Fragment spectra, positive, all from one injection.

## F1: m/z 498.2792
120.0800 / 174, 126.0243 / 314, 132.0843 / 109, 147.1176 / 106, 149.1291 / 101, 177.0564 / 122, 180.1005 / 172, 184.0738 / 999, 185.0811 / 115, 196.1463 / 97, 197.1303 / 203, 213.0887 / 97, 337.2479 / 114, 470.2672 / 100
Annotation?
Ion formula probably C22H45NO9P+. The call may need more than this one scan. tR 259 s.
Assigned peaks: 337.2479: C17H38O4P+ (C5H7NO5 lost); 213.0887: C7H18O5P+; 197.1303: C8H22O3P+; 185.0811: C9H13O4+; 184.0738: C5H15NO4P+; 177.0564: C10H9O3+; 147.1176: C11H15+; 120.0800: C8H10N+

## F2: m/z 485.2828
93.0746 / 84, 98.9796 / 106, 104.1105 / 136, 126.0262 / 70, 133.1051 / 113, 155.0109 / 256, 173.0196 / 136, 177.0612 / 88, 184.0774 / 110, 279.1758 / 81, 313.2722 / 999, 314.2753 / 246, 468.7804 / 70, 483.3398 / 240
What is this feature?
Likely the lipid LPG 16:0 (C22H45O9P, [M+H]+). tR 404 s.
Assigned peaks: 313.2722: C19H37O3+ (C3H9O6P lost); 155.0109: C3H8O5P+

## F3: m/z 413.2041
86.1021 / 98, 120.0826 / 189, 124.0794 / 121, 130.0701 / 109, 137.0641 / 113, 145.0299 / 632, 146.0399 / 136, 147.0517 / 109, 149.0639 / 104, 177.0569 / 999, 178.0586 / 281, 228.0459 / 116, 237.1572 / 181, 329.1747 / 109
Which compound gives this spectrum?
Ion formula probably C23H29N2O5+. Likely class: Cinnamic acids and derivatives. tR 248 s.
Assigned peaks: 329.1747: C20H25O4+ (C3H4N2O lost); 145.0299: C9H5O2+
Possible structures for C23H28N2O5 [M+H]+ (probability): COc1cc(C=CC(=O)NCCCCNC(=O)CCc2ccc(O)cc2)ccc1O (in silico) (16%); something else (84%)

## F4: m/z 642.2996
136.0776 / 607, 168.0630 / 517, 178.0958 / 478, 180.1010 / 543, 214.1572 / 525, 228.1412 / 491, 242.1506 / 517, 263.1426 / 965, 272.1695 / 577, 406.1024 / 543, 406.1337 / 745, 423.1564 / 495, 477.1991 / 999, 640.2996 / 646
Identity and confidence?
Ion formula probably C30H48N3O10S+. A better scan would help confirm this. tR 266 s.
Assigned peaks: 406.1337: C20H24NO6S+; 272.1695: C14H26NO2S+; 242.1506: C11H20N3O3+; 228.1412: C12H22NOS+; 180.1010: C10H14NO2+
Possible structures for C30H47N3O10S [M+H]+ (probability): prostaglandin J2-S-(S)-glutathione, CCCCCC(O)C=CC1C(=O)CC(SCC(NC(=O)CCC(N)C(=O)O)C(=O)NCC(=O)O)C1CC=CCCCC(=O)O (15%); prostaglandin A2-S-(R)-glutathione, CCCCCC(O)C=CC1C(SCC(NC(=O)CCC(N)C(=O)O)C(=O)NCC(=O)O)CC(=O)C1CC=CCCCC(=O)O (10%); something else (75%)

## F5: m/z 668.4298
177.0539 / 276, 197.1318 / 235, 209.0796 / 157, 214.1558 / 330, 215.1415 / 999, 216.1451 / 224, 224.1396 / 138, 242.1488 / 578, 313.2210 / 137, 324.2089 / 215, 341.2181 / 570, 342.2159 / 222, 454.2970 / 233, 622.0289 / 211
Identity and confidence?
Ion formula probably C32H58N7O8+. The call may need more than this one scan. tR 245 s.
Assigned peaks: 454.2970: C17H40N7O7+; 324.2089: C20H26N3O+; 313.2210: C10H29N6O5+; 224.1396: C11H18N3O2+; 214.1558: C10H20N3O2+; 197.1318: C15H17+; 177.0539: C10H9O3+

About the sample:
Organism or sample type: Mus musculus
Instrument: maXis 4G
Sample metadata: extract: methanol-water (7:3); treatment: phenylalanocholic, leucocholic and tyrosocholic acid gavage; material: feces; time: time point 3
Title: Bile acids gavage experiment
Keywords: bile acids, mice
MassIVE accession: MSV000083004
